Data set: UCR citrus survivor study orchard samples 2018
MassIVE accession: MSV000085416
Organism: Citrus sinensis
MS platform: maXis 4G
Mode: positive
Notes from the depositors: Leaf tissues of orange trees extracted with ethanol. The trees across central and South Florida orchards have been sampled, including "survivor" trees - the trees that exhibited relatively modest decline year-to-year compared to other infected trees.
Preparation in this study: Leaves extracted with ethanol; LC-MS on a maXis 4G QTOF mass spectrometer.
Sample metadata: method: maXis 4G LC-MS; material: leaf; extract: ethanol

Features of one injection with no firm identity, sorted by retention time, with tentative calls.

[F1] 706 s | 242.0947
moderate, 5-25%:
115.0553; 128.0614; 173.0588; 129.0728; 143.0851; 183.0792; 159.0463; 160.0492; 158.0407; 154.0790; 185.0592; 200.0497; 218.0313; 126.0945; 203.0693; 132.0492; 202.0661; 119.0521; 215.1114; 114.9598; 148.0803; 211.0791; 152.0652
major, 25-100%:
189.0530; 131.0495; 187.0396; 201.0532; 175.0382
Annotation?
Not annotated.

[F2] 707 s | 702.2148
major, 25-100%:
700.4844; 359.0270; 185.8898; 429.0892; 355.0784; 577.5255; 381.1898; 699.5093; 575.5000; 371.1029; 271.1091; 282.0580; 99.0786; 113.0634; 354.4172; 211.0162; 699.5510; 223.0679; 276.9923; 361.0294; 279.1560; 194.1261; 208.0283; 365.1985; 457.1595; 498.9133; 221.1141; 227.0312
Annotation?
Likely siloxane background ion. A better scan would help confirm this.

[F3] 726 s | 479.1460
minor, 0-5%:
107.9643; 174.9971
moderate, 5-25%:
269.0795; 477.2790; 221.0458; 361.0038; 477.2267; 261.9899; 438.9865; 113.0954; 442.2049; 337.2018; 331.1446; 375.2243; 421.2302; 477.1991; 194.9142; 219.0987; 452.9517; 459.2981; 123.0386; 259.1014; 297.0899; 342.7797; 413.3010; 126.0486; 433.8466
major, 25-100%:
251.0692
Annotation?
Best ion formula, uncertain: C28H24NaO6+. A better scan would help confirm this.
Peak formulas, by exact mass: 269.0795 = C14H14NaO4+ | 113.0954 = C7H13O+

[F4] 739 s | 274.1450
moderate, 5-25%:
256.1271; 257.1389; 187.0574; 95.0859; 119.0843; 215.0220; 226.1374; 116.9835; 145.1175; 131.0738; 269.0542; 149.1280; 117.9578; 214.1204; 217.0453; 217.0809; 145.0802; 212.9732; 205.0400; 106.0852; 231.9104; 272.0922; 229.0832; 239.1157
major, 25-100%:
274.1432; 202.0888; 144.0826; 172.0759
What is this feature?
Small ions: 95.0859 C7H11+.

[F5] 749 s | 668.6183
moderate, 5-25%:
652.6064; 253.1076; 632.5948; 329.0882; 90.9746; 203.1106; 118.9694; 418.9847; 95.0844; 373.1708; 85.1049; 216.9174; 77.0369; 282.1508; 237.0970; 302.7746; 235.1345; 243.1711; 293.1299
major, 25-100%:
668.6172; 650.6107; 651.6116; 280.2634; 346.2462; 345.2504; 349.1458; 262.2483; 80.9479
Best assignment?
A weak lead: Cer 41:1;O4, C41H81NO5, [M+H]+.

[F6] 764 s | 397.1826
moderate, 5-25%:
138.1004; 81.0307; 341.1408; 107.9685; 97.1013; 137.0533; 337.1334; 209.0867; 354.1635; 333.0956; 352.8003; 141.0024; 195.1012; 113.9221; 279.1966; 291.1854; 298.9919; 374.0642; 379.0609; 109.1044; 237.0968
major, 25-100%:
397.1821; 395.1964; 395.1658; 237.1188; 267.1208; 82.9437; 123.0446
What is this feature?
Small ions: 123.0446 C7H7O2+, 97.1013 C7H13+.

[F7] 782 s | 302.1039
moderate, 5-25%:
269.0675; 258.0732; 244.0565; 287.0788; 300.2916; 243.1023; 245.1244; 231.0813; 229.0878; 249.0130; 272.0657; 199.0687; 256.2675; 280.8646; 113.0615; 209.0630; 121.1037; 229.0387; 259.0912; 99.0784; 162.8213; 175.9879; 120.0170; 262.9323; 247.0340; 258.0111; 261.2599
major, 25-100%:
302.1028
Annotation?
Best ion formula, uncertain: C16H16NO5+. A better scan would help confirm this.

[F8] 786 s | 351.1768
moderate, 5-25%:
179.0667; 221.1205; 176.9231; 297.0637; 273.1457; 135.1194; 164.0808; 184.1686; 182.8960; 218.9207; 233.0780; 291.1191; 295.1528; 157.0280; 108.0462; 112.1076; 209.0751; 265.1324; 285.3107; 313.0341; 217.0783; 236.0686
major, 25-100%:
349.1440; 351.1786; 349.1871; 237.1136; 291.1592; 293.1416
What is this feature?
Best ion formula, uncertain: C17H28NaO6+. A better scan would help confirm this. Some main peaks are unassigned, so the spectrum may be mixed.

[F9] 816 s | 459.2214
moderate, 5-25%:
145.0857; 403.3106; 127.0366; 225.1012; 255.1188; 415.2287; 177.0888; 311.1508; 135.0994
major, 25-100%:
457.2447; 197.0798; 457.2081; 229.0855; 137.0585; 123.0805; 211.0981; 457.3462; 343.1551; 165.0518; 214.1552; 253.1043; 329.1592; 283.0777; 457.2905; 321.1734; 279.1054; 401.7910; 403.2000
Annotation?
Small ions: 123.0805 C8H11O+.

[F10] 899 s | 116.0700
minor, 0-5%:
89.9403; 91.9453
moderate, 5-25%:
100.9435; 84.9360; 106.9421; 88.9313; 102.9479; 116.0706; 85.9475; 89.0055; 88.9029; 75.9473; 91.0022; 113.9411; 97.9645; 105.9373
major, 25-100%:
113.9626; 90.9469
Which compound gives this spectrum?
Best ion formula, uncertain: C5H10NO2+. Some main peaks are unassigned, so the spectrum may be mixed.

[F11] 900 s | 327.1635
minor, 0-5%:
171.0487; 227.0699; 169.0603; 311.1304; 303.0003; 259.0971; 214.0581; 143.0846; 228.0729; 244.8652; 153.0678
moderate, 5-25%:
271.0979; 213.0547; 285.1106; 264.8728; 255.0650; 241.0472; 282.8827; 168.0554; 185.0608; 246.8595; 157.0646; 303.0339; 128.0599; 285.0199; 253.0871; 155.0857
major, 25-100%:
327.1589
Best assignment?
Small ions: 168.0554 C10H6N3+, 155.0857 C12H11+.

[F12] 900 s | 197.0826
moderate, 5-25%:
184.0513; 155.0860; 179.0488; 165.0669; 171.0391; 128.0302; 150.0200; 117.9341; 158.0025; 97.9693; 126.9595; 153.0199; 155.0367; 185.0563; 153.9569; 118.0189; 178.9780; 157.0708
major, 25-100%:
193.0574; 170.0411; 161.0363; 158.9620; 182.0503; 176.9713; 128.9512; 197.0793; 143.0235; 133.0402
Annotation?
Neutral losses: C3H6 to 155.0367. Small ions: 155.0860 C12H11+.
